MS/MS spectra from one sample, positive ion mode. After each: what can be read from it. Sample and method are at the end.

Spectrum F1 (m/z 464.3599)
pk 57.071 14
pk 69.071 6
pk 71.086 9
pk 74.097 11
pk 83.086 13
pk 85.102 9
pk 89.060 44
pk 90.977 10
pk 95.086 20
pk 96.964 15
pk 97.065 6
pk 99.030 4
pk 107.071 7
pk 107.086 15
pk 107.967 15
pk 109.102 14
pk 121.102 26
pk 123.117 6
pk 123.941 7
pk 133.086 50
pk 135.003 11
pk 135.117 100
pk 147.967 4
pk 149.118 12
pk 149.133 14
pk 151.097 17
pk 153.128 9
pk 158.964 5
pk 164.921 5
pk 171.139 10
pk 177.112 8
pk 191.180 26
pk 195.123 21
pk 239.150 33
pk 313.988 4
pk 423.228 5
Tentative composition C24H50NO7+. This spectrum alone may not be enough to confirm it. It comes off at 14.0 min. Energy setting: 27.5.
Structure candidates for C24H46O7 [M+NH4]+, most likely first: Tetraethylene glycol di(2-ethylhexanoate), CCCCC(CC)C(=O)OCCOCCOCCOCCOC(=O)C(CC)CCCC: 0.48; 2-[2-[2-(2-octanoyloxyethoxy)ethoxy]ethoxy]ethyl octanoate, CCCCCCCC(=O)OCCOCCOCCOCCOC(=O)CCCCCCC: 0.03; other: 0.49
Peak assignments: 239.150 = C10H23O6+; 195.123 = C8H19O5+; 191.180 = C14H23+; 171.139 = C10H19O2+; 153.128 = C10H17O+; 151.097 = C6H15O4+; 149.133 = C11H17+; 149.118 = C7H17O3+; 135.117 = C10H15+; 123.117 = C9H15+; 121.102 = C9H13+; 109.102 = C8H13+; 107.086 = C8H11+; 107.071 = C4H11O3+; 97.065 = C6H9O+; 95.086 = C7H11+; 85.102 = C6H13+; 83.086 = C6H11+; 71.086 = C5H11+; 69.071 = C5H9+; 57.071 = C4H9+

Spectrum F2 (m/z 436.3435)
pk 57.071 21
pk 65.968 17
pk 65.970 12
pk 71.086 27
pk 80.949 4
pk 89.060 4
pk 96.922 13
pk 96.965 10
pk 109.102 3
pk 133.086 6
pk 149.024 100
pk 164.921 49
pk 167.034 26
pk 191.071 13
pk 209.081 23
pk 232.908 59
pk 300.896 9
Tentatively Diisononyl phthalate, CC(C)CCCCCCOC(=O)c1ccccc1C(=O)OCCCCCCC(C)C or a related isomer (C26H42O4, [M+NH4]+). Likely class: Benzene and substituted derivatives. It comes off at 14.0 min. Energy setting: 27.5.
Structure candidates for C26H42O4 [M+NH4]+, most likely first: Diisononyl phthalate, CC(C)CCCCCCOC(=O)c1ccccc1C(=O)OCCCCCCC(C)C: 0.27; 3-O-pentadecyl 1-O-propyl benzene-1,3-dicarboxylate, CCCCCCCCCCCCCCCOC(=O)c1cccc(C(=O)OCCC)c1: 0.03; Dinonyl phthalate, CCCCCCCCCOC(=O)c1ccccc1C(=O)OCCCCCCCCC: 0.03; Octyl decyl phthalate, CCCCCCCCCCOC(=O)c1ccccc1C(=O)OCCCCCCCC: 0.03; other: 0.64
Peak assignments: 209.081 = C11H13O4+; 191.071 = C11H11O3+; 167.034 = C8H7O4+; 149.024 = C8H5O3+; 71.086 = C5H11+; 57.071 = C4H9+

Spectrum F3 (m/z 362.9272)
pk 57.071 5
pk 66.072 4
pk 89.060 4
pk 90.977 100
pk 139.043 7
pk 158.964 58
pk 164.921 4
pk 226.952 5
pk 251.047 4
Reads as salt cluster ion (C5H5O10Na6+). It comes off at 14.0 min. Energy setting: 27.5.

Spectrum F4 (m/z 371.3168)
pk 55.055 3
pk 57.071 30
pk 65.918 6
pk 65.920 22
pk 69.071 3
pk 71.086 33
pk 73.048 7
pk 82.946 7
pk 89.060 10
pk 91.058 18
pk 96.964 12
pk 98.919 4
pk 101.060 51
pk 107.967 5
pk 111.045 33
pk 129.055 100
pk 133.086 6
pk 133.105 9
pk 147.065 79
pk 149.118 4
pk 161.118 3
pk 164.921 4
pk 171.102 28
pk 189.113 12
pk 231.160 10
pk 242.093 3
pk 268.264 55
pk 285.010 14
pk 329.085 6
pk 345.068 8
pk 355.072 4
Tentatively Di(2-ethylhexyl) adipate, CCCCC(CC)COC(=O)CCCCC(=O)OCC(CC)CCCC (C22H42O4, [M+H]+). It comes off at 14.0 min. Energy setting: 27.5.
Structure candidates for C22H42O4 [M+H]+, most likely first: Di(2-ethylhexyl) adipate, CCCCC(CC)COC(=O)CCCCC(=O)OCC(CC)CCCC: 0.67; Dioctyl adipate, CCCCCCCCOC(=O)CCCCC(=O)OCCCCCCCC: 0.08; other: 0.25
Peak assignments: 231.160 = C12H23O4+; 189.113 = C9H17O4+; 171.102 = C9H15O3+; 147.065 = C6H11O4+; 129.055 = C6H9O3+; 111.045 = C6H7O2+; 101.060 = C5H9O2+; 71.086 = C5H11+; 57.071 = C4H9+

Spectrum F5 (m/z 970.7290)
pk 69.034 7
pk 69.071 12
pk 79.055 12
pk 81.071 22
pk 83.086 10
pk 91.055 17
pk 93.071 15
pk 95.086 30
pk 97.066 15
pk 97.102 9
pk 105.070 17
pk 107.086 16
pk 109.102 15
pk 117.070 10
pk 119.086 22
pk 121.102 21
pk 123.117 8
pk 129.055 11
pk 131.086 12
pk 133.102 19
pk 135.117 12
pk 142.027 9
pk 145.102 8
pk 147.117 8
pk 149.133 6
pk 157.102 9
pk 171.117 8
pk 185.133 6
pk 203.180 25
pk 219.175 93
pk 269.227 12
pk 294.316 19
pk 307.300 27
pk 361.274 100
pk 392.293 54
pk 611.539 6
By mass alone: 171.117 C13H15+, 157.102 C12H13+, 149.133 C11H17+, 147.117 C11H15+, 145.102 C11H13+, 135.117 C10H15+, 133.102 C10H13+, 131.086 C10H11+, 129.055 C6H9O3+, 123.117 C9H15+, 121.102 C9H13+, 119.086 C9H11+, 117.070 C9H9+, 109.102 C8H13+, 107.086 C8H11+, 105.070 C8H9+, 97.102 C7H13+, 97.066 C6H9O+, 95.086 C7H11+, 93.071 C7H9+, 91.055 C7H7+, 83.086 C6H11+. Often a marker: 91.055 (benzyl or tropylium); isomers are possible. Formula: undetermined. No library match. It comes off at 14.1 min. Energy setting: 27.5.

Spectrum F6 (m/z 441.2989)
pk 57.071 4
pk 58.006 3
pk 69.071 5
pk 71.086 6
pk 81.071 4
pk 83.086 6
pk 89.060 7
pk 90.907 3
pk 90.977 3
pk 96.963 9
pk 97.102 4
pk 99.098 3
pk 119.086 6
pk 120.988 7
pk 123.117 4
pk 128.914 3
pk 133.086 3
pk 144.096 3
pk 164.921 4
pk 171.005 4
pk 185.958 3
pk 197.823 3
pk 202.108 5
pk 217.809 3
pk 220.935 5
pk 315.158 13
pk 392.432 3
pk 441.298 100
Tentative composition C26H42NaO4+. Likely class: Benzene and substituted derivatives. This scan alone may not settle the call. It comes off at 14.1 min. Energy setting: 27.5.
Structure candidates for C26H42O4 [M+Na]+, most likely first: Diisononyl phthalate, CC(C)CCCCCCOC(=O)c1ccccc1C(=O)OCCCCCCC(C)C: 0.30; other: 0.70
Peak assignments: 441.298 = precursor; 315.158 = C17H24NaO4+; 123.117 = C9H15+; 119.086 = C9H11+; 97.102 = C7H13+; 83.086 = C6H11+; 81.071 = C6H9+; 71.086 = C5H11+; 69.071 = C5H9+; 57.071 = C4H9+

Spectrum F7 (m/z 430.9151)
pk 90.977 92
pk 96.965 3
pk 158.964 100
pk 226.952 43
Reads as salt cluster ion (C6H6O12Na7+). It comes off at 14.1 min. Energy setting: 27.5.

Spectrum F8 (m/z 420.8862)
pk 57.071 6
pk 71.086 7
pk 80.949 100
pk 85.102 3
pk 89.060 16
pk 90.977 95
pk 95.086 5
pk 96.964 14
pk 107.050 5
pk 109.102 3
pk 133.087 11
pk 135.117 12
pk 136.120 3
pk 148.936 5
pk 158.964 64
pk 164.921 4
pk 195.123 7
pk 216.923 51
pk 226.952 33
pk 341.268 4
Likely inorganic or metal-containing ion. It comes off at 14.2 min. Energy setting: 27.5.

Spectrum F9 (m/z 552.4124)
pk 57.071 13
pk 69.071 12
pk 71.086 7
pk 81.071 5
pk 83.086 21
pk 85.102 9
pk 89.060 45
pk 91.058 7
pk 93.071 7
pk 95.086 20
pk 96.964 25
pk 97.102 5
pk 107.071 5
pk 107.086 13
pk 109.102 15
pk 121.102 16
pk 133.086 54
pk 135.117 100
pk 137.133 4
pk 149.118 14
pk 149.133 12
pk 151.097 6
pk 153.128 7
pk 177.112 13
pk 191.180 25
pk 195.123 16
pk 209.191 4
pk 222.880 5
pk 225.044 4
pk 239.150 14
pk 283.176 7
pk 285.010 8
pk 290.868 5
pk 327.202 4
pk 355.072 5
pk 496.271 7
Tentative composition C28H58NO9+. It comes off at 14.2 min. Energy setting: 27.5.
Peak assignments: 327.202 = C14H31O8+; 283.176 = C12H27O7+; 239.150 = C10H23O6+; 209.191 = C14H25O+; 195.123 = C8H19O5+; 191.180 = C14H23+; 177.112 = C8H17O4+; 153.128 = C10H17O+; 151.097 = C6H15O4+; 149.133 = C11H17+; 149.118 = C7H17O3+; 135.117 = C10H15+; 133.086 = C6H13O3+; 121.102 = C9H13+; 109.102 = C8H13+; 107.086 = C8H11+; 107.071 = C4H11O3+; 97.102 = C7H13+; 95.086 = C7H11+; 93.071 = C7H9+; 89.060 = C4H9O2+; 85.102 = C6H13+; 83.086 = C6H11+; 81.071 = C6H9+; 71.086 = C5H11+; 69.071 = C5H9+; 57.071 = C4H9+

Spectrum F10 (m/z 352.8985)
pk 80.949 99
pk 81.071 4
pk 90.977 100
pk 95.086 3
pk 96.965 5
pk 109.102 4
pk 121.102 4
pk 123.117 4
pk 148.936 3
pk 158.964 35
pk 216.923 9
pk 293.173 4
Likely inorganic or metal-containing ion. It comes off at 14.2 min. Energy setting: 27.5.

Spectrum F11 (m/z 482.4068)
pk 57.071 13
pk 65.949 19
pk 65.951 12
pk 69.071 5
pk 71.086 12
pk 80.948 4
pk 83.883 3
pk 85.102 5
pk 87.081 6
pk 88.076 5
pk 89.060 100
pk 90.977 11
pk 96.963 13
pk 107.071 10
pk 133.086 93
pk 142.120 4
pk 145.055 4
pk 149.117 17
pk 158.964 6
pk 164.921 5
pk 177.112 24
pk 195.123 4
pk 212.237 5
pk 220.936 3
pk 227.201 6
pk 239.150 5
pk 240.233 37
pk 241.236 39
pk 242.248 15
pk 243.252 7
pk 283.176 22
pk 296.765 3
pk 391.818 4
Tentative composition C25H56NO7+. It comes off at 14.2 min. Energy setting: 27.5.
Peak assignments: 283.176 = C12H27O7+; 242.248 = C15H32NO+; 240.233 = C15H30NO+; 239.150 = C10H23O6+; 227.201 = C14H27O2+; 212.237 = C14H30N+; 195.123 = C8H19O5+; 149.117 = C7H17O3+; 107.071 = C4H11O3+; 87.081 = C5H11O+; 85.102 = C6H13+; 71.086 = C5H11+; 69.071 = C5H9+; 57.071 = C4H9+

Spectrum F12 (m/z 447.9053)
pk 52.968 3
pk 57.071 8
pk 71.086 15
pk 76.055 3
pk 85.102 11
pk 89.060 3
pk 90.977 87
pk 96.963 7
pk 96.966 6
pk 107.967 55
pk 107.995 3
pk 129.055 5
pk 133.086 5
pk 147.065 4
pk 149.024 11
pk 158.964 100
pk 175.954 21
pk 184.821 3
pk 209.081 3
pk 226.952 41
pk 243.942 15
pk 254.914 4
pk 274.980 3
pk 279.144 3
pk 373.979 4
Likely inorganic or metal-containing ion. It comes off at 14.2 min. Energy setting: 27.5.

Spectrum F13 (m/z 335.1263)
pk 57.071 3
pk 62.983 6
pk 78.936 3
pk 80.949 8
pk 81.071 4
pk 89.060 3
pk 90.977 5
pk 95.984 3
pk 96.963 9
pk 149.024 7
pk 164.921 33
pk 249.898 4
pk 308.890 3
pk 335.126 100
The ion is C19H20NaO4+. This ion alone may not settle the call. It comes off at 14.2 min. Energy setting: 27.5.

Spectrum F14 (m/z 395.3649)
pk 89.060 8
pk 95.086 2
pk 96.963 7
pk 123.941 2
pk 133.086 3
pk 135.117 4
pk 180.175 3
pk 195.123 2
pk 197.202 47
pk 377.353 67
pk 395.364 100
Tentative composition C24H47N2O2+. It comes off at 14.2 min. Energy setting: 27.5.
Structure candidates for C24H46N2O2 [M+H]+, most likely first: 1,14-diazacyclohexacosane-2,15-dione, O=C1CCCCCCCCCCCNC(=O)CCCCCCCCCCCN1: 0.35; other: 0.65
Peak assignments: 395.364 = precursor; 377.353 = C24H45N2O+ (H2O lost); 197.202 = C12H25N2+; 180.175 = C12H22N+; 135.117 = C10H15+

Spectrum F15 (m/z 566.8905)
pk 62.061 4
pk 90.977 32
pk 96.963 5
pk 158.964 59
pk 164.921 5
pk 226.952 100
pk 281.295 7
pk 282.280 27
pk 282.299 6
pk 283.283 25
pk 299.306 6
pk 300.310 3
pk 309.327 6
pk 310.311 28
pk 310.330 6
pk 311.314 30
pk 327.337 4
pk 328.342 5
Reads as salt cluster ion (C8O8F12Na5+). It comes off at 14.2 min. Energy setting: 27.5.

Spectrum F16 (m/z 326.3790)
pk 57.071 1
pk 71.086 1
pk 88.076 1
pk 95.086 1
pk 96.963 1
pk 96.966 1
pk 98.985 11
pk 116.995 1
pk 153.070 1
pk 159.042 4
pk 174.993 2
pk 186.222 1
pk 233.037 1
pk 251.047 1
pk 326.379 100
Tentative composition C22H48N+. It comes off at 14.3 min. Energy setting: 27.5.

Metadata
Sample origin: Homo sapiens
MS platform: Thermo Q Exactive Orbitrap
Clinical group: healthy
Material: adipose tissue
Extract: acetonitrile phase (polar lipids)
Sample metadata: sample source: Abdominal WAT; extraction phase: ACN; chromatography: Reversed phase; Thermo Accucore C18 (150 x 2.1mm,2.6um)
Project: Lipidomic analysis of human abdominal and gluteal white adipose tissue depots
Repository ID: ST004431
